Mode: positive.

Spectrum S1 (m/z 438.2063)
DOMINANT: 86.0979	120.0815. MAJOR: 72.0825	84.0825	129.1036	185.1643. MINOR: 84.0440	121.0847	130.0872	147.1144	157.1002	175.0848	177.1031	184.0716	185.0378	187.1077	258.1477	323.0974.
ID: By mass alone: 130.0872 C6H12NO2+, 129.1036 C6H13N2O+, 120.0815 C8H10N+, 86.0979 C5H12N+, 84.0440 C4H6NO+. Commonly read as 120.0815 (phenylalanine immonium), 84.0440 (glutamate or glutamine fragment), though other structures fit. Formula: undetermined. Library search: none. It comes off at 2.9 min.

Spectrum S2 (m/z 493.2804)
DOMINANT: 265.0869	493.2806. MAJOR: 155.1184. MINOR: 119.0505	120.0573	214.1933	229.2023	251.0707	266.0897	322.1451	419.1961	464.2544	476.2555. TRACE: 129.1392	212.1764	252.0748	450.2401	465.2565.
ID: [M+H]+ of C28H36N4O4; a weak lead is O=C1C2c3cc(ccc3OC2c2ccc(O)cc2)C2CC(O)=NCCCN1CCCCNCCCN2 or something close to it. It comes off at 2.9 min.
Fragment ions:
- 493.2806: precursor
- 476.2555: C28H34N3O4+ (loss of NH3)
- 464.2544: C27H34N3O4+ (loss of CH3N)
- 450.2401: C26H32N3O4+ (loss of C2H5N)
- 322.1451: C20H20NO3+
- 265.0869: C17H13O3+
- 251.0707: C16H11O3+
- 229.2023: C11H25N4O+
- 214.1933: C11H24N3O+
- 212.1764: C11H22N3O+
- 155.1184: C8H15N2O+
- 129.1392: C7H17N2+
- 119.0505: C8H7O+
Chance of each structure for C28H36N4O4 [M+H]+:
- O=C1C2c3cc(ccc3OC2c2ccc(O)cc2)C2CC(O)=NCCCN1CCCCNCCCN2: 0.35
- O=C1CC2NCCCNCCCCN(CCCN1)C(=O)C=Cc1ccc(O)c(c1)Oc1ccc2cc1: 0.12
- O=C1CC2NCCCNCCCCN(CCCN1)C(=O)C1c3c(cccc32)OC1c1ccc(O)cc1: 0.11
- O=C1CC2NCCCCNCCCN(CCCN1)C(=O)C1c3cc2ccc3OC1c1ccc(O)cc1: 0.06
- other: 0.36

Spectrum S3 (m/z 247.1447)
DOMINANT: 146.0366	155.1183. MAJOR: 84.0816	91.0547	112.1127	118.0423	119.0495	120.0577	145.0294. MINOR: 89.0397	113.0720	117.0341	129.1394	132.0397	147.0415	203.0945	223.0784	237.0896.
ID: Candidate ion formulas, none certain: C14H19N2O2+ 0.76. Assuming C14H19N2O2+: peaks explained: 155.1183 C8H15N2O+, 145.0294 C9H5O2+, 119.0495 C8H7O+, 117.0341 C8H5O+, 113.0720 C5H9N2O+, 112.1127 C7H14N+, 91.0547 C7H7+, 89.0397 C7H5+, 84.0816 C5H10N+. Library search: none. It comes off at 3.0 min.

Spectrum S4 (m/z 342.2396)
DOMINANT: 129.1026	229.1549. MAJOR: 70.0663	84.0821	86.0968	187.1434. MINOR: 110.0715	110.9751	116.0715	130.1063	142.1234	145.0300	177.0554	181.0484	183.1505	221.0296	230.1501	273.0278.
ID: Tentative composition C17H32N3O4+. It comes off at 3.0 min.
Fragment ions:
- 230.1501: C10H20N3O3+
- 229.1549: C11H21N2O3+
- 183.1505: C10H19N2O+
- 177.0554: C10H9O3+
- 145.0300: C9H5O2+
- 142.1234: C8H16NO+
- 129.1026: C6H13N2O+
- 116.0715: C5H10NO2+
- 110.0715: C5H8N3+
- 86.0968: C5H12N+
- 84.0821: C5H10N+
- 70.0663: C4H8N+
Chance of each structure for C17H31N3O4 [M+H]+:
- diprotin A, CCC(C)C(N)C(=O)N1CCCC1C(=O)NC(C(=O)O)C(C)CC: 0.12
- Leu-Pro-Ile, CCC(C)C(NC(=O)C1CCCN1C(=O)C(N)CC(C)C)C(=O)O: 0.05
- Ile-Pro-Leu, CCC(C)C(N)C(=O)N1CCCC1C(=O)NC(CC(C)C)C(=O)O: 0.04
- Ile-Leu-Pro, CCC(C)C(N)C(=O)NC(CC(C)C)C(=O)N1CCCC1C(=O)O: 0.04
- other: 0.75

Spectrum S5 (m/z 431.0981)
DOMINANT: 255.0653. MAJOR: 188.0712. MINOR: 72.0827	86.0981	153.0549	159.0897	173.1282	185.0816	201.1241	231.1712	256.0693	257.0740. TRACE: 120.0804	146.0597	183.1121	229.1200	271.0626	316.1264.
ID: C21H19O10+; most likely C21H18O10 as [M+H]+. No structure assigned. It comes off at 3.0 min.
Fragment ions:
- 255.0653: C15H11O4+
- 185.0816: C9H13O4+
- 153.0549: C8H9O3+
Chance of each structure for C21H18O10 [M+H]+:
- O=C(O)C1OC(Oc2cc(O)c3c(=O)cc(-c4ccccc4)oc3c2)C(O)C(O)C1O: 0.07
- daidzein-7-o-glucuronide, O=C(O)C1OC(Oc2ccc3c(=O)c(-c4ccc(O)cc4)coc3c2)C(O)C(O)C1O: 0.03
- other: 0.90

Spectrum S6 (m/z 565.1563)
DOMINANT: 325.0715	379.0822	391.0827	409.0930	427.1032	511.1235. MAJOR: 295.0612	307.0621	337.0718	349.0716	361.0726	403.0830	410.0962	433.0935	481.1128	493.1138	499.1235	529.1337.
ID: The ion is C26H29O14+. Class: Flavonoids. It comes off at 3.0 min.
Fragment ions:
- 511.1235: C26H23O11+ (loss of 3 H2O)
- 499.1235: C25H23O11+ (loss of CH6O3)
- 493.1138: C26H21O10+ (loss of H8O4)
- 481.1128: C25H21O10+ (loss of CH8O4)
- 433.0935: C24H17O8+
- 427.1032: C22H19O9+
- 403.0830: C23H15O7+
- 337.0718: C19H13O6+
- 325.0715: C18H13O6+
- 307.0621: C18H11O5+
- 295.0612: C17H11O5+

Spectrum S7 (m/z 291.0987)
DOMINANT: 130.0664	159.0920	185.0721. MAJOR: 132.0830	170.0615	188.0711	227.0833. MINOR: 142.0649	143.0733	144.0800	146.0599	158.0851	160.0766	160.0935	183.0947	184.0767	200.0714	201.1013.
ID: Tentatively Malonyltryptophan, O=C(O)CC(=O)NC(Cc1c[nH]c2ccccc12)C(=O)O (C14H14N2O5, [M+H]+). Class: Carboxylic acids and derivatives. It comes off at 3.1 min.
Fragment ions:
- 227.0833: C13H11N2O2+ (loss of CH2O2 + H2O)
- 200.0714: C12H10NO2+ (loss of C2H5NO3)
- 188.0711: C11H10NO2+
- 185.0721: C11H9N2O+
- 184.0767: C12H10NO+
- 170.0615: C11H8NO+
- 160.0766: C10H10NO+
- 159.0920: C10H11N2+
- 158.0851: C10H10N2+•
- 146.0599: C9H8NO+
- 130.0664: C9H8N+
Chance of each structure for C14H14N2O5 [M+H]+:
- Malonyltryptophan, O=C(O)CC(=O)NC(Cc1c[nH]c2ccccc12)C(=O)O: 0.66
- other: 0.34

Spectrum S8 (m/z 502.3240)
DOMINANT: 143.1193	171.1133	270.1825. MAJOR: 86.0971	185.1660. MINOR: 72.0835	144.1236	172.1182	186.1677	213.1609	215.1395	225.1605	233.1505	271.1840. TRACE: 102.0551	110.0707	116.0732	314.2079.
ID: Tentative composition C23H44N5O7+. It comes off at 3.1 min.
Fragment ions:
- 270.1825: C13H24N3O3+
- 233.1505: C10H21N2O4+
- 225.1605: C12H21N2O2+
- 215.1395: C10H19N2O3+
- 213.1609: C11H21N2O2+
- 185.1660: C10H21N2O+
- 171.1133: C8H15N2O2+
- 143.1193: C7H15N2O+
- 86.0971: C5H12N+

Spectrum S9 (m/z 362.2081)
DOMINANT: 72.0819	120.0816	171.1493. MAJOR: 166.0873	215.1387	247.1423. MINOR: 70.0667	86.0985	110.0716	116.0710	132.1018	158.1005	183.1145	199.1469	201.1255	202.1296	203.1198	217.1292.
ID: C19H28N3O4+; most likely C19H27N3O4 as [M+H]+. No structure assigned. A better scan would help confirm this. It comes off at 3.1 min.
Fragment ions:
- 203.1198: C12H15N2O+
- 201.1255: C9H17N2O3+
- 183.1145: C9H15N2O2+
- 171.1493: C9H19N2O+
- 166.0873: C9H12NO2+
- 132.1018: C6H14NO2+
- 120.0816: C8H10N+
- 116.0710: C5H10NO2+
- 110.0716: C5H8N3+
- 72.0819: C4H10N+
Chance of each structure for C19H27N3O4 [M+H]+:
- Phe-Pro-Val, CC(C)C(NC(=O)C1CCCN1C(=O)C(N)Cc1ccccc1)C(=O)O: 0.18
- Phe-Val-Pro, CC(C)C(NC(=O)C(N)Cc1ccccc1)C(=O)N1CCCC1C(=O)O: 0.07
- other: 0.75

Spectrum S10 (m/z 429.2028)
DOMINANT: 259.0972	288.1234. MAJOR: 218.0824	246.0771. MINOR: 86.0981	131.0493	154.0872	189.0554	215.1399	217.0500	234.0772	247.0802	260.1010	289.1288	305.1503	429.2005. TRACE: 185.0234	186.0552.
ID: Tentative composition C23H29N2O6+. It comes off at 3.1 min.
Fragment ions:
- 429.2005: precursor
- 305.1503: C16H21N2O4+
- 288.1234: C16H18NO4+
- 259.0972: C15H15O4+
- 246.0771: C13H12NO4+
- 234.0772: C12H12NO4+
- 218.0824: C12H12NO3+
- 217.0500: C12H9O4+
- 215.1399: C10H19N2O3+
- 189.0554: C11H9O3+
- 186.0552: C11H8NO2+
- 154.0872: C8H12NO2+
- 131.0493: C9H7O+

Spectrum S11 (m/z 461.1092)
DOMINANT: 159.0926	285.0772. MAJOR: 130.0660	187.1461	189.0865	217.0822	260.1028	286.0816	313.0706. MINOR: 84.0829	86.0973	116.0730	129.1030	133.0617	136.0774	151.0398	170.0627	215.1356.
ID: Neutral losses: C6H8O6 to 285.0772. By mass alone: 159.0926 C10H11N2+, 136.0774 C8H10NO+, 130.0660 C9H8N+, 86.0973 C5H12N+. Commonly read as 159.0926 (tryptophan immonium), 136.0774 (tyrosine immonium), 130.0660 (indole methylene), though other structures fit. Formula: undetermined. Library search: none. It comes off at 3.1 min.

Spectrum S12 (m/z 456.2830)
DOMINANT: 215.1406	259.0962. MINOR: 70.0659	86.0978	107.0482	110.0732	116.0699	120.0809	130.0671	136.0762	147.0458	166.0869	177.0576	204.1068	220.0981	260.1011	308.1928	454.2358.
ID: Tentative composition C21H38N5O6+. A better scan would help confirm this. It comes off at 3.1 min.
Fragment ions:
- 308.1928: C11H26N5O5+
- 220.0981: C12H14NO3+
- 215.1406: C10H19N2O3+
- 166.0869: C9H12NO2+
- 147.0458: C9H7O2+
- 136.0762: C8H10NO+
- 120.0809: C8H10N+
- 107.0482: C5H5N3+•
- 86.0978: C5H12N+
- 70.0659: C4H8N+

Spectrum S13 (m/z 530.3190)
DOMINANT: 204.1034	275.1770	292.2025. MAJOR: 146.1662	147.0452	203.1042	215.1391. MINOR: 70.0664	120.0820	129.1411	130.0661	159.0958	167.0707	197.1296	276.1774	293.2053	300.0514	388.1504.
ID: Tentative composition C24H44N5O8+. A better scan would help confirm this. It comes off at 3.1 min.
Fragment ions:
- 388.1504: C14H22N5O8+
- 292.2025: C16H26N3O2+
- 275.1770: C16H23N2O2+
- 204.1034: C12H14NO2+
- 203.1042: C8H15N2O4+
- 197.1296: C10H17N2O2+
- 167.0707: C9H11O3+
- 147.0452: C9H7O2+
- 146.1662: C7H20N3+
- 130.0661: C9H8N+
- 120.0820: C8H10N+
- 70.0664: C4H8N+

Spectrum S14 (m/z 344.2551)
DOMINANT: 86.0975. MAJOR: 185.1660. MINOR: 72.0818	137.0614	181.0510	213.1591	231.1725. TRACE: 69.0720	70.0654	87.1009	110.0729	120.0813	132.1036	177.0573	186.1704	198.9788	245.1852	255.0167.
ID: [M+H]+ of C17H33N3O4; a weak lead is Val-Leu-Ile, CCC(C)C(NC(=O)C(CC(C)C)NC(=O)C(N)C(C)C)C(=O)O or something close to it. Class: Polypeptides. It comes off at 3.2 min.
Fragment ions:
- 231.1725: C11H23N2O3+
- 185.1660: C10H21N2O+
- 181.0510: C9H9O4+
- 137.0614: C8H9O2+
- 132.1036: C6H14NO2+
- 86.0975: C5H12N+
- 72.0818: C4H10N+
Chance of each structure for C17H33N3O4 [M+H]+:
- Val-Ile-Ile, CCC(C)C(NC(=O)C(NC(=O)C(N)C(C)C)C(C)CC)C(=O)O: 0.06
- Val-Ile-Leu, CCC(C)C(NC(=O)C(N)C(C)C)C(=O)NC(CC(C)C)C(=O)O: 0.04
- Val-Leu-Ile, CCC(C)C(NC(=O)C(CC(C)C)NC(=O)C(N)C(C)C)C(=O)O: 0.03
- other: 0.87

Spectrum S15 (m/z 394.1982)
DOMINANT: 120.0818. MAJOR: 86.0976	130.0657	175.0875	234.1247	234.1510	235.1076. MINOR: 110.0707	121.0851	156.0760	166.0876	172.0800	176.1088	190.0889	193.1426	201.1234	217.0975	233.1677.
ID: C19H28N3O6+; most likely C19H27N3O6 as [M+H]+. No structure assigned. Class: Polypeptides. It comes off at 3.2 min.
Fragment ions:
- 234.1510: C14H20NO2+
- 234.1247: C12H16N3O2+
- 217.0975: C12H13N2O2+
- 201.1234: C9H17N2O3+
- 176.1088: C11H14NO+
- 175.0875: C10H11N2O+
- 166.0876: C9H12NO2+
- 130.0657: C9H8N+
- 120.0818: C8H10N+
- 86.0976: C5H12N+
Chance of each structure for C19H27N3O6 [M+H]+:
- Asp-Phe-Ile, CCC(C)C(NC(=O)C(Cc1ccccc1)NC(=O)C(N)CC(=O)O)C(=O)O: 0.08
- Asp-Phe-Leu, CC(C)CC(NC(=O)C(Cc1ccccc1)NC(=O)C(N)CC(=O)O)C(=O)O: 0.06
- other: 0.86

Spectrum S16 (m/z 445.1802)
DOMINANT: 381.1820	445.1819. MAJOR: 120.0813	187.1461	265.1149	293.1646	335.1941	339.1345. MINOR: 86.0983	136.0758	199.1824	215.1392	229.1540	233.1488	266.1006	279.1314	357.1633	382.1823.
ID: By mass alone: 120.0813 C8H10N+. Commonly read as 120.0813 (phenylalanine immonium), though other structures fit. Formula: undetermined. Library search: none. It comes off at 3.2 min.

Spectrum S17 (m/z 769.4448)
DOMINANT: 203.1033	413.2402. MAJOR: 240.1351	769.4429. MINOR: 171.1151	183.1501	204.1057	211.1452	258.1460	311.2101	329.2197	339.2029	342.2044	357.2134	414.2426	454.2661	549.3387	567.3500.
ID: Tentative composition C35H61N8O11+. It comes off at 3.2 min.
Fragment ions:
- 769.4429: precursor
- 258.1460: C11H20N3O4+
- 240.1351: C11H18N3O3+
- 211.1452: C11H19N2O2+
- 203.1033: C8H15N2O4+
- 183.1501: C10H19N2O+

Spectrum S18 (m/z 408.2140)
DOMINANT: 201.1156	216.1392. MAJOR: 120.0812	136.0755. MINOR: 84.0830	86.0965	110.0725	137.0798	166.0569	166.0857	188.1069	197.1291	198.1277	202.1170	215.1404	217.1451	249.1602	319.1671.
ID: C20H30N3O6+; most likely C20H29N3O6 as [M+H]+. No structure assigned. A better scan would help confirm this. It comes off at 3.3 min.
Fragment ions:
- 319.1671: C17H23N2O4+ (loss of C3H7NO2)
- 249.1602: C14H21N2O2+
- 216.1392: C14H18NO+
- 215.1404: C10H19N2O3+
- 201.1156: C13H15NO+•
- 198.1277: C14H16N+
- 197.1291: C10H17N2O2+
- 136.0755: C8H10NO+
- 120.0812: C8H10N+
- 110.0725: C5H8N3+
- 86.0965: C5H12N+
Chance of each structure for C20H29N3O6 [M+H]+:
- Leu-Glu-Phe, CC(C)CC(N)C(=O)NC(CCC(=O)O)C(=O)NC(Cc1ccccc1)C(=O)O: 0.14
- Glu-Ile-Phe, CCC(C)C(NC(=O)C(N)CCC(=O)O)C(=O)NC(Cc1ccccc1)C(=O)O: 0.11
- Ile-Glu-Phe, CCC(C)C(N)C(=O)NC(CCC(=O)O)C(=O)NC(Cc1ccccc1)C(=O)O: 0.05
- Glu-Leu-Phe, CC(C)CC(NC(=O)C(N)CCC(=O)O)C(=O)NC(Cc1ccccc1)C(=O)O: 0.04
- other: 0.66

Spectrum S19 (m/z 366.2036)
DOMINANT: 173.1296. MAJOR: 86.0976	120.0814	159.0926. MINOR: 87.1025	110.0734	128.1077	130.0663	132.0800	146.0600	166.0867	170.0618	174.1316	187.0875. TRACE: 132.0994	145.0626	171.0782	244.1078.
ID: Tentative composition C18H28N3O5+. A better scan would help confirm this. It comes off at 3.3 min.
Fragment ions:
- 187.0875: C11H11N2O+
- 173.1296: C8H17N2O2+
- 171.0782: C7H11N2O3+
- 170.0618: C11H8NO+
- 166.0867: C9H12NO2+
- 159.0926: C10H11N2+
- 146.0600: C9H8NO+
- 145.0626: C5H9N2O3+
- 130.0663: C9H8N+
- 128.1077: C7H14NO+
- 120.0814: C8H10N+
- 86.0976: C5H12N+
Chance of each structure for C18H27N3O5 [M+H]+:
- Leu-Ser-Phe, CC(C)CC(N)C(=O)NC(CO)C(=O)NC(Cc1ccccc1)C(=O)O: 0.13
- Ser-Leu-Phe, CC(C)CC(NC(=O)C(N)CO)C(=O)NC(Cc1ccccc1)C(=O)O: 0.11
- Thr-Val-Phe, CC(C)C(NC(=O)C(N)C(C)O)C(=O)NC(Cc1ccccc1)C(=O)O: 0.04
- Ser-Ile-Phe, CCC(C)C(NC(=O)C(N)CO)C(=O)NC(Cc1ccccc1)C(=O)O: 0.03
- Leu-Phe-Ser, CC(C)CC(N)C(=O)NC(Cc1ccccc1)C(=O)NC(CO)C(=O)O: 0.03
- other: 0.66

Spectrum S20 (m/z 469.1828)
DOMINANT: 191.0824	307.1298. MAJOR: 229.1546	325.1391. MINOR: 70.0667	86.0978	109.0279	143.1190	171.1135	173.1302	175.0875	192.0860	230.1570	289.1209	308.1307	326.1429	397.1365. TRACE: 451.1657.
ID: Neutral losses: C6H10O5 to 307.1298, C6H12O6 to 289.1209. By mass alone: 143.1190 C7H15N2O+, 86.0978 C5H12N+. Formula: undetermined. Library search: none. It comes off at 3.3 min.

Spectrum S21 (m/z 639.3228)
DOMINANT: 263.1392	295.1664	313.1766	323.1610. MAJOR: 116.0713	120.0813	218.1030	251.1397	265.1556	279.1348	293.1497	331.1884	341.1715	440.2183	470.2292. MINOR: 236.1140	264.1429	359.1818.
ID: Tentative composition C30H47N4O11+. It comes off at 3.3 min.
Fragment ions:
- 470.2292: C22H34N2O9+•
- 440.2183: C21H32N2O8+•
- 359.1818: C16H27N2O7+
- 341.1715: C16H25N2O6+
- 331.1884: C15H27N2O6+
- 323.1610: C16H23N2O5+
- 313.1766: C15H25N2O5+
- 295.1664: C15H23N2O4+
- 293.1497: C15H21N2O4+
- 279.1348: C14H19N2O4+
- 265.1556: C14H21N2O3+
- 263.1392: C14H19N2O3+
- 251.1397: C13H19N2O3+
- 236.1140: C9H18NO6+
- 218.1030: C9H16NO5+
- 120.0813: C8H10N+
- 116.0713: C5H10NO2+
Chance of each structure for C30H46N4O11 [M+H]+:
- CC(C)CC(NC(=O)C(NCC(=O)C(O)C(O)C(O)CO)C(C)O)C(=O)NC(Cc1ccccc1)C(=O)N1CCCC1C(=O)O (in silico): 0.14
- other: 0.86

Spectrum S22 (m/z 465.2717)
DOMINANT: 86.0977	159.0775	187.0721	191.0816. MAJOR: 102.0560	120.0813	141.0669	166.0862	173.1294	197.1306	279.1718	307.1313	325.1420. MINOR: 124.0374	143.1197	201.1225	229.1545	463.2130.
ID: C23H37N4O6+; most likely C23H36N4O6 as [M+H]+. No structure assigned. A better scan would help confirm this. It comes off at 3.3 min.
Fragment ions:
- 325.1420: C15H21N2O6+
- 307.1313: C15H19N2O5+
- 279.1718: C15H23N2O3+
- 197.1306: C10H17N2O2+
- 191.0816: C10H11N2O2+
- 187.0721: C7H11N2O4+
- 173.1294: C8H17N2O2+
- 159.0775: C6H11N2O3+
- 141.0669: C6H9N2O2+
- 120.0813: C8H10N+
- 102.0560: C4H8NO2+
- 86.0977: C5H12N+

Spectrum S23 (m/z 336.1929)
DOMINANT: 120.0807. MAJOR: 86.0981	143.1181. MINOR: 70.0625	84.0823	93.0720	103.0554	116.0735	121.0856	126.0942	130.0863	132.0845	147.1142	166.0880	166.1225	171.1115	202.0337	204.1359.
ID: [M+H]+ of C17H25N3O4; a weak lead is Gly-Leu-Phe, CC(C)CC(NC(=O)CN)C(=O)NC(Cc1ccccc1)C(=O)O or something close to it. It comes off at 3.3 min.
Fragment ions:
- 204.1359: C8H18N3O3+
- 166.0880: C9H12NO2+
- 147.1142: C6H15N2O2+
- 143.1181: C7H15N2O+
- 130.0863: C6H12NO2+
- 120.0807: C8H10N+
- 103.0554: C8H7+
Chance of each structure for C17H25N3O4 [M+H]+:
- Gly-Leu-Phe, CC(C)CC(NC(=O)CN)C(=O)NC(Cc1ccccc1)C(=O)O: 0.19
- Leu-Gly-Phe, CC(C)CC(N)C(=O)NCC(=O)NC(Cc1ccccc1)C(=O)O: 0.06
- Gly-Ile-Phe, CCC(C)C(NC(=O)CN)C(=O)NC(Cc1ccccc1)C(=O)O: 0.06
- Gly-Phe-Leu, CC(C)CC(NC(=O)C(Cc1ccccc1)NC(=O)CN)C(=O)O: 0.03
- other: 0.66

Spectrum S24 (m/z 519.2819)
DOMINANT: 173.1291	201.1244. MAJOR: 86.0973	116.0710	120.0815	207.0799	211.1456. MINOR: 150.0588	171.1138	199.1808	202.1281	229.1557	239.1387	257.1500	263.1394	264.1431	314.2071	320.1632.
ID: C26H39N4O7+; most likely C26H38N4O7 as [M+H]+. No structure assigned. A better scan would help confirm this. It comes off at 3.3 min.
Fragment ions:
- 320.1632: C16H22N3O4+
- 263.1394: C14H19N2O3+
- 257.1500: C12H21N2O4+
- 229.1557: C11H21N2O3+
- 211.1456: C11H19N2O2+
- 207.0799: C13H9N3+•
- 201.1244: C9H17N2O3+
- 199.1808: C11H23N2O+
- 173.1291: C8H17N2O2+
- 171.1138: C8H15N2O2+
- 120.0815: C8H10N+
- 116.0710: C5H10NO2+
- 86.0973: C5H12N+

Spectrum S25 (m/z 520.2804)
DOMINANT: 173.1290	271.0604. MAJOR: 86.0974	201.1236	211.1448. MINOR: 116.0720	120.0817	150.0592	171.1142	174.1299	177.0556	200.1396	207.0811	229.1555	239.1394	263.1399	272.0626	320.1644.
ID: By mass alone: 120.0817 C8H10N+, 116.0720 C5H10NO2+, 86.0974 C5H12N+. Commonly read as 120.0817 (phenylalanine immonium), 86.0974 (leucine or isoleucine immonium), though other structures fit. Formula: undetermined. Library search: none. It comes off at 3.3 min.

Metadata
Species: Mus musculus
Acquired on: maXis
Method: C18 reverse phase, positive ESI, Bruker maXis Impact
Sex: female
Treatment: Salmonella infection
Health: healthy
Extract: 50% methanol
Material: feces
Time: day 0
Data set: SEED - Mouse Fecal Samples
Tags: mouse, fecal, CMI, SEED
MassIVE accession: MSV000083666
